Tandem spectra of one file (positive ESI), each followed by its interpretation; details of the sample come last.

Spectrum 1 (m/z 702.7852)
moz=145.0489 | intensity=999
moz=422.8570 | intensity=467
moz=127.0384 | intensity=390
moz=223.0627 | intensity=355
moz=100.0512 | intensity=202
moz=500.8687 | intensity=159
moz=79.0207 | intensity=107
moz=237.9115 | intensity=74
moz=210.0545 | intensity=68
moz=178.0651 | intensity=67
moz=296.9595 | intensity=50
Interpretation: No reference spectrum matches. Formula: undetermined. Low-mass fragments fit 145.0489 C6H9O4+, 127.0384 C6H7O3+. Retention time: 276 s.

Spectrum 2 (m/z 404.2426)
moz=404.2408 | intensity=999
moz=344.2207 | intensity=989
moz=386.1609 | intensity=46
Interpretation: Best ion formula, uncertain: C23H34NO5+. (p = 0.68). Retention time: 292 s.
Assigned peaks: 344.2207 C21H30NO3+ (C2H4O2 lost); 404.2408 C23H34NO5+ (precursor)

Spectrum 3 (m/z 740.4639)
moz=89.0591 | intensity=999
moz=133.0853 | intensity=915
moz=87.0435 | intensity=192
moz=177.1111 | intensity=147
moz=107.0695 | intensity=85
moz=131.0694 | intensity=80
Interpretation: [M+NH4]+ of C32H66O17, probably HO-PEG16-OH, OCCOCCOCCOCCOCCOCCOCCOCCOCCOCCOCCOCCOCCOCCOCCOCCO. Likely class: Organooxygen compounds. (p = 0.82). Retention time: 273 s.
Ranked candidates for C32H66O17 [M+NH4]+: HO-PEG16-OH, OCCOCCOCCOCCOCCOCCOCCOCCOCCOCCOCCOCCOCCOCCOCCOCCO: 0.82; something else: 0.18
Assigned peaks: 87.0435 C4H7O2+; 89.0591 C4H9O2+ from *CCOCCO; 107.0695 C4H11O3+ from *OCCOCCO; 131.0694 C6H11O3+; 133.0853 C6H13O3+ from *CCOCCOCCO; 177.1111 C8H17O4+ from *CCOCCOCCOCCO

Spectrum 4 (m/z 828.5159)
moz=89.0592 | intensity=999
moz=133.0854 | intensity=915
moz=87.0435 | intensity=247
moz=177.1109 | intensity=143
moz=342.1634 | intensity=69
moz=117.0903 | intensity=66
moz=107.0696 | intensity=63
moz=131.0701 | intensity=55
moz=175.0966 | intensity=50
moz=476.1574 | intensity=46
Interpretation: Tentatively OCCOCCOCCOCCOCCOCCOCCOCCOCCOCCOCCOCCOCCOCCOCCOCCOCCOCCO (C36H74O19, [M+NH4]+). Likely class: Organooxygen compounds. (p = 0.69). Retention time: 286 s.
Ranked candidates for C36H74O19 [M+NH4]+: OCCOCCOCCOCCOCCOCCOCCOCCOCCOCCOCCOCCOCCOCCOCCOCCOCCOCCO: 0.69; something else: 0.31
Assigned peaks: 87.0435 C4H7O2+; 89.0592 C4H9O2+; 107.0696 C4H11O3+; 117.0903 C6H13O2+; 131.0701 C6H11O3+; 133.0854 C6H13O3+; 175.0966 C8H15O4+; 177.1109 C8H17O4+

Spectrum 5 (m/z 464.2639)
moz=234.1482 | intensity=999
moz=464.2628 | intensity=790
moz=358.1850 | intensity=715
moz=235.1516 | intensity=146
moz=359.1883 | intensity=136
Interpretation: Best ion formula, uncertain: C25H38NO7+. (p = 0.54). Retention time: 278 s.
Assigned peaks: 234.1482 C14H20NO2+; 358.1850 C17H28NO7+; 464.2628 C25H38NO7+ (precursor)

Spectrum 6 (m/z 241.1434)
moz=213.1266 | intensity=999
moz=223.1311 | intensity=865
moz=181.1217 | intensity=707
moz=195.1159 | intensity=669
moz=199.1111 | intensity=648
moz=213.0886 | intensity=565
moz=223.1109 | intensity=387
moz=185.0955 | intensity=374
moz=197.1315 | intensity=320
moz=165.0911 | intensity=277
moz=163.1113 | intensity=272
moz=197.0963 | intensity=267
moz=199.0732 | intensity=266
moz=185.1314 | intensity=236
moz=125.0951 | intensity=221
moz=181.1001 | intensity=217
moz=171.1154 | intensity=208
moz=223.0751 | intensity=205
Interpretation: Best ion formula, uncertain: C13H21O4+. The call may need more than this one scan. Retention time: 268 s.

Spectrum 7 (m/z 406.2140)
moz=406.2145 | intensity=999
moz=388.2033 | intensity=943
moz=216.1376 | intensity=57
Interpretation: C23H33ClNO3+; most likely C23H32ClNO3 as [M+H]+. No structure assigned. (p = 0.82). Retention time: 281 s.
Ranked candidates for C23H32ClNO3 [M+H]+: halichlorine, CC1C=CC(O)C=C(Cl)CCOC(=O)C2=CCC3CCCC4(CCCC14)N3C2: 0.46; something else: 0.54
Assigned peaks: 216.1376 C14H18NO+; 388.2033 C23H31ClNO2+ (H2O lost); 406.2145 C23H33ClNO3+ (precursor)

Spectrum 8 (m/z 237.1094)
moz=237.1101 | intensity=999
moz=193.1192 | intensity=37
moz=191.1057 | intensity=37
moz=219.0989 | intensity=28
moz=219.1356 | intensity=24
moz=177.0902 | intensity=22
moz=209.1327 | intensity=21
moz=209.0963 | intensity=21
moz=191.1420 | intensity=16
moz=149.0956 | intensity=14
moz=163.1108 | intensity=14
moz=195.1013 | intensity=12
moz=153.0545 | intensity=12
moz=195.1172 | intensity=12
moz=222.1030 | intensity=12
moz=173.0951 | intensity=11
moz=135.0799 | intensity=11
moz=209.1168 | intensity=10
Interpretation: Best ion formula, uncertain: C11H18NaO4+. Retention time: 261 s.

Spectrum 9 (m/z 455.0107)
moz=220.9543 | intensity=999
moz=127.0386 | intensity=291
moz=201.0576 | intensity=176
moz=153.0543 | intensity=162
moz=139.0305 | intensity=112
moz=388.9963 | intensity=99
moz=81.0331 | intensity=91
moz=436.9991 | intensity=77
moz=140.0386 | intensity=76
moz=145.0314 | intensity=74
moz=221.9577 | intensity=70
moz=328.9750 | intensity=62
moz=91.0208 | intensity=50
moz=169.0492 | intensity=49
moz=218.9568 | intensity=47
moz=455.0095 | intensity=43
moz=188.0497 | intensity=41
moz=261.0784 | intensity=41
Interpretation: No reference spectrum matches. Formula: undetermined. Low-mass fragments fit 153.0543 C8H9O3+, 127.0386 C6H7O3+, 81.0331 C5H5O+. Retention time: 274 s.

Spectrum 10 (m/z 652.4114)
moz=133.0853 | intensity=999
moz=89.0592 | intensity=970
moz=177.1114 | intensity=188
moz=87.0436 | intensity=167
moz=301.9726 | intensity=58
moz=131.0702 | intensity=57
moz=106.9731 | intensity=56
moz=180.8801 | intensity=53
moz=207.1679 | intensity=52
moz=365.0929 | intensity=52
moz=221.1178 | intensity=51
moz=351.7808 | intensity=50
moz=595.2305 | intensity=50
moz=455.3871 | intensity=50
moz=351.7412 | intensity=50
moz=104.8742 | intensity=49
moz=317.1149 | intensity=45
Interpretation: [M+NH4]+ of C28H58O15, probably HO-PEG14-OH, OCCOCCOCCOCCOCCOCCOCCOCCOCCOCCOCCOCCOCCOCCO. Likely class: Organooxygen compounds. (p = 0.84). Retention time: 260 s.
Ranked candidates for C28H58O15 [M+NH4]+: HO-PEG14-OH, OCCOCCOCCOCCOCCOCCOCCOCCOCCOCCOCCOCCOCCOCCO: 0.84; something else: 0.16
Assigned peaks: 87.0436 C4H7O2+; 89.0592 C4H9O2+ from *CCOCCO; 131.0702 C6H11O3+; 133.0853 C6H13O3+ from *CCOCCOCCO; 177.1114 C8H17O4+ from *CCOCCOCCOCCO

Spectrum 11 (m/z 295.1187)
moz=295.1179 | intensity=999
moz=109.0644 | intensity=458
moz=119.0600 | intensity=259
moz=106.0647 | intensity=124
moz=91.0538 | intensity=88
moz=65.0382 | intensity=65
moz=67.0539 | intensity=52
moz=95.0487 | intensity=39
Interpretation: C16H15N4O2+; most likely C16H14N4O2 as [M+H]+. No structure assigned. (p = 0.79). Retention time: 285 s.
Assigned peaks: 65.0382 C5H5+; 67.0539 C5H7+; 91.0538 C7H7+; 95.0487 C6H7O+; 106.0647 C7H8N+; 109.0644 C7H9O+; 119.0600 C7H7N2+; 295.1179 C16H15N4O2+ (precursor)

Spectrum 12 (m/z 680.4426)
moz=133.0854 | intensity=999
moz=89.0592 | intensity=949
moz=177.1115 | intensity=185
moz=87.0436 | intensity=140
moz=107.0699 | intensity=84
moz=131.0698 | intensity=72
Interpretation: C30H66NO15+; most likely C30H62O15 as [M+NH4]+. No structure assigned. Likely class: Organooxygen compounds. (p = 0.87). Retention time: 258 s.
Ranked candidates for C30H62O15 [M+NH4]+: CCOCCOCCOCCOCCOCCOCCOCCOCCOCCOCCOCCOCCOCCOCCO: 0.43; OCCOCCOCCOCCOCCOCCOCCCCOCCOCCOCCOCCOCCOCCOCCO: 0.17; something else: 0.40
Assigned peaks: 87.0436 C4H7O2+; 89.0592 C4H9O2+; 107.0699 C4H11O3+; 131.0698 C6H11O3+; 133.0854 C6H13O3+; 177.1115 C8H17O4+

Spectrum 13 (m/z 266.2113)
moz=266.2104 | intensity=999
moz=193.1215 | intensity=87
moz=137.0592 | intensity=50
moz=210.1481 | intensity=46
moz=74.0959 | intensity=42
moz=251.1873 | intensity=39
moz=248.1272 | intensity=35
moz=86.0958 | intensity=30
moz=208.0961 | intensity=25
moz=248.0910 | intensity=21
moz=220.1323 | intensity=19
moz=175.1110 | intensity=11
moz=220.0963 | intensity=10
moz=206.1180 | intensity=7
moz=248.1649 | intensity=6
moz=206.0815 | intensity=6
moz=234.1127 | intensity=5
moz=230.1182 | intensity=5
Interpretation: Best ion formula, uncertain: C16H28NO2+. (p = 0.84). Retention time: 256 s.
Assigned peaks: 74.0959 C4H12N+; 86.0958 C5H12N+; 137.0592 C8H9O2+; 193.1215 C12H17O2+ (C4H11N lost); 210.1481 C12H20NO2+ (C4H8 lost); 251.1873 C15H25NO2+•; 266.2104 C16H28NO2+ (precursor)

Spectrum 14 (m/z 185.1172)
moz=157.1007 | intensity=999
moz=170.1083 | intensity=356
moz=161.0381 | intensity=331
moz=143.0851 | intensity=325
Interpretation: Ion formula C10H17O3+; adduct and structure open. This ion alone may not settle the call. Retention time: 256 s.

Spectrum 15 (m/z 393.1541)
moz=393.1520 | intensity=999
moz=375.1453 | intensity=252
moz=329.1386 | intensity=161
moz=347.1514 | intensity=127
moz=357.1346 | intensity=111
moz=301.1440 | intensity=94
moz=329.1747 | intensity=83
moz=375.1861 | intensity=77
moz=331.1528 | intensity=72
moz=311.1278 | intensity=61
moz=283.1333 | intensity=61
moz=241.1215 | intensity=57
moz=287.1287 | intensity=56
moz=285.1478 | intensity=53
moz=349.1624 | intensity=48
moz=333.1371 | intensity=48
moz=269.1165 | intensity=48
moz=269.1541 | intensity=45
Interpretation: Ion formula C20H25O8+; adduct and structure open. A better scan would help confirm this. Retention time: 268 s.

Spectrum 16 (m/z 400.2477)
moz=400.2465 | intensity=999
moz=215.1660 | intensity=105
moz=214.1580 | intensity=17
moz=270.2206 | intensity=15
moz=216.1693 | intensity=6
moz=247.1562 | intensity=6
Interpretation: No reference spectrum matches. Ranked ion formulas (unconfirmed): C24H34NO4+ 0.78. If right, neutral C24H33NO4, [M+H]+. Under C24H34NO4+: assigned ions: 270.2206 C19H28N+, 214.1580 C15H20N+. Retention time: 291 s.

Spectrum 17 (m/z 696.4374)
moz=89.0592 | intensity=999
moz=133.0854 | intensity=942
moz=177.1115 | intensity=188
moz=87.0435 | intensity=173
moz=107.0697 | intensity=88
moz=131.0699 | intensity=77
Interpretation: [M+NH4]+ of C30H62O16, probably HO-PEG15-OH, OCCOCCOCCOCCOCCOCCOCCOCCOCCOCCOCCOCCOCCOCCOCCO. Likely class: Organooxygen compounds. (p = 0.89). Retention time: 266 s.
Ranked candidates for C30H62O16 [M+NH4]+: HO-PEG15-OH, OCCOCCOCCOCCOCCOCCOCCOCCOCCOCCOCCOCCOCCOCCOCCO: 0.89; something else: 0.11
Assigned peaks: 87.0435 C4H7O2+; 89.0592 C4H9O2+ from *CCOCCO; 107.0697 C4H11O3+ from *OCCOCCO; 131.0699 C6H11O3+; 133.0854 C6H13O3+ from *CCOCCOCCO; 177.1115 C8H17O4+ from *CCOCCOCCOCCO

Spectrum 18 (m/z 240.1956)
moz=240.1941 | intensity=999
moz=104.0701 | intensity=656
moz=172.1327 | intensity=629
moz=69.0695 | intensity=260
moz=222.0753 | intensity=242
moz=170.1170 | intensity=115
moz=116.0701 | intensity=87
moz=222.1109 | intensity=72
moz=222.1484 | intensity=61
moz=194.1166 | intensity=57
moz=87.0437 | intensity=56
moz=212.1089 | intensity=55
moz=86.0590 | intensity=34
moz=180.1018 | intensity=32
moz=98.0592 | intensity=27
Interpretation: C14H26NO2+; most likely C14H25NO2 as [M+H]+. No structure assigned. (p = 0.83). Retention time: 253 s.
Ranked candidates for C14H25NO2 [M+H]+: CC(C)=CCN(CC=C(C)C)CCCC(=O)O (in silico): 0.11; something else: 0.89
Assigned peaks: 69.0695 C5H9+; 86.0590 C4H8NO+; 87.0437 C4H7O2+; 98.0592 C5H8NO+; 104.0701 C4H10NO2+; 116.0701 C5H10NO2+; 170.1170 C9H16NO2+ (C5H10 lost); 172.1327 C9H18NO2+ (C5H8 lost); 240.1941 C14H26NO2+ (precursor)

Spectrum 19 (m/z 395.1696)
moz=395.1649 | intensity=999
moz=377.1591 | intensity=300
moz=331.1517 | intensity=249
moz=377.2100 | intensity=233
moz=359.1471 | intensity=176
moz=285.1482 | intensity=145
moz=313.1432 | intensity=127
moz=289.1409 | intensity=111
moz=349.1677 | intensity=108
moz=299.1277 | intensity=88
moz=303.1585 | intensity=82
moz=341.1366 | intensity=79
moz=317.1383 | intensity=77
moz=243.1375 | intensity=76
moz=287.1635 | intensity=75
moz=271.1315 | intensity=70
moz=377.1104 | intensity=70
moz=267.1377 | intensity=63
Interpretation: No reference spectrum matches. Formula: undetermined. Losses from the precursor: 2 H2O to 359.1471, 3 H2O to 341.1366, CH2O2 + H2O to 331.1517. Retention time: 287 s.

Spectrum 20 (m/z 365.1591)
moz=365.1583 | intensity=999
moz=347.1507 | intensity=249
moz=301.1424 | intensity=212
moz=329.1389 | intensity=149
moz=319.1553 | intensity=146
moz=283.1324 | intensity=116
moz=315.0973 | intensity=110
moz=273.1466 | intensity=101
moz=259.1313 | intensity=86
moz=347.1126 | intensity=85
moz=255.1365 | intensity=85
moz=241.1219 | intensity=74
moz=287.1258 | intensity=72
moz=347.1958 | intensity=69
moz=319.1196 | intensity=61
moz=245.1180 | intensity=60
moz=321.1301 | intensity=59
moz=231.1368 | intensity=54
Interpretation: C19H25O7+; most likely C19H24O7 as [M+H]+. No structure assigned. A better scan would help confirm this. (p = 0.74). Retention time: 275 s.
Ranked candidates for C19H24O7 [M+H]+: 6alpha-hydroxyeurycomalactone, CC1=CC(=O)C(O)C2(C)C1C(O)C(=O)C1(C)C3C(=O)OC(C3C)C(O)C12: 0.18; CC1C2OC(=O)C1C1(C)C(=O)C=C3C4(C)OC4C(O)C(O)C3(C)C1C2O: 0.05; something else: 0.77
Assigned peaks: 231.1368 C15H19O2+; 241.1219 C16H17O2+; 255.1365 C17H19O2+; 259.1313 C16H19O3+; 273.1466 C17H21O3+ (C2H4O4 lost); 283.1324 C18H19O3+ (CH6O4 lost); 287.1258 C17H19O4+ (C2H6O3 lost); 301.1424 C18H21O4+ (CH2O2 + H2O lost); 365.1583 C19H25O7+ (precursor)

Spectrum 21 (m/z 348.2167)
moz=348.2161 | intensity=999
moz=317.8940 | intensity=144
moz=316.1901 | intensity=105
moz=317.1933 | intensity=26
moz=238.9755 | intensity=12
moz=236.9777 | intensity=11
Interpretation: Best ion formula, uncertain: C20H30NO4+. Retention time: 254 s.

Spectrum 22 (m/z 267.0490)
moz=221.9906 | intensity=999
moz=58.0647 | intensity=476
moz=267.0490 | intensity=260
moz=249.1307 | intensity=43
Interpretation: Tentatively 5-Bromo-DMT, CN(C)CCc1c[nH]c2ccc(Br)cc12 (C12H15BrN2, [M+H]+). Likely class: Indoles and derivatives. (p = 0.52). Retention time: 263 s.
Ranked candidates for C12H15BrN2 [M+H]+: 5-Bromo-DMT, CN(C)CCc1c[nH]c2ccc(Br)cc12: 0.52; 2-(6-bromo-1H-indol-3-yl)-N,N-dimethylethanamine, CN(C)CCc1c[nH]c2cc(Br)ccc12: 0.10; something else: 0.38
Assigned peaks: 58.0647 C3H8N+; 221.9906 C10H9BrN+ (C2H7N lost); 267.0490 C12H16BrN2+ (precursor)

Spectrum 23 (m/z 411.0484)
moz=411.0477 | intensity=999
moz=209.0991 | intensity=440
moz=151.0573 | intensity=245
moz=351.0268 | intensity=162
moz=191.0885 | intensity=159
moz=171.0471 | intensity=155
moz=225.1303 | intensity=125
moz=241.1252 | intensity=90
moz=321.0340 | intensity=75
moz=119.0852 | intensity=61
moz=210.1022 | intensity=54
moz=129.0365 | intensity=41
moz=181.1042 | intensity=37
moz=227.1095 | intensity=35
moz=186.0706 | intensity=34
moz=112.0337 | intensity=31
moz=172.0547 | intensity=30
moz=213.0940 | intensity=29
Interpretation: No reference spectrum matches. Ranked ion formulas (unconfirmed): C16H20BrN4O2S+ 0.67; C19H20ClO4S2+ 0.09. If right, neutral C16H19BrN4O2S, [M+H]+. Under C16H20BrN4O2S+: assigned ions: 351.0268 C14H16BrN4S+, 321.0340 C13H14BrN4O+, 227.1095 C12H19O2S+, 213.0940 C11H17O2S+, 209.0991 C12H17OS+, 191.0885 C12H15S+, 181.1042 C11H17S+, 171.0471 C8H11O2S+, 151.0573 C9H11S+, 129.0365 C6H9OS+, 119.0852 C9H11+. Losses from the precursor: C2H4O2 to 351.0268. Retention time: 279 s.

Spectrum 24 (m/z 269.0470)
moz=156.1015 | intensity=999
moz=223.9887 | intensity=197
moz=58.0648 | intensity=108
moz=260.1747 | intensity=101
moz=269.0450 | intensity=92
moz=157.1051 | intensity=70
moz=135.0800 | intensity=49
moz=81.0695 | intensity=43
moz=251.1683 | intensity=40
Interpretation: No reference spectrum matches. Formula: undetermined. Losses from the precursor: C2H7N to 223.9887. Low-mass fragments fit 58.0648 C3H8N+. Retention time: 263 s.

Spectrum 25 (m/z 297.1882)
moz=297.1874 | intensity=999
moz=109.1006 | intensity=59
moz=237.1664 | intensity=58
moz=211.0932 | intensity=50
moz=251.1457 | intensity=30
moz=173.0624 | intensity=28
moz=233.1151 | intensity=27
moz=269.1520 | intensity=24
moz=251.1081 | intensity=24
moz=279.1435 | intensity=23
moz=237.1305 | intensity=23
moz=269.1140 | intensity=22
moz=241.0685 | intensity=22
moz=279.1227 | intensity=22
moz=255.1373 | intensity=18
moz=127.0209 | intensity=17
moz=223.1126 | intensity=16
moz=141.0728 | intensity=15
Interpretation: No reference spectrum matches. Formula: undetermined. Losses from the precursor: C2H6O to 251.1457, C2H4O2 to 237.1664. Low-mass fragments fit 109.1006 C8H13+. Retention time: 270 s.

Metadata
Source given for the study: environmental samples
Acquired on: LTQ Orbitrap Elite
Study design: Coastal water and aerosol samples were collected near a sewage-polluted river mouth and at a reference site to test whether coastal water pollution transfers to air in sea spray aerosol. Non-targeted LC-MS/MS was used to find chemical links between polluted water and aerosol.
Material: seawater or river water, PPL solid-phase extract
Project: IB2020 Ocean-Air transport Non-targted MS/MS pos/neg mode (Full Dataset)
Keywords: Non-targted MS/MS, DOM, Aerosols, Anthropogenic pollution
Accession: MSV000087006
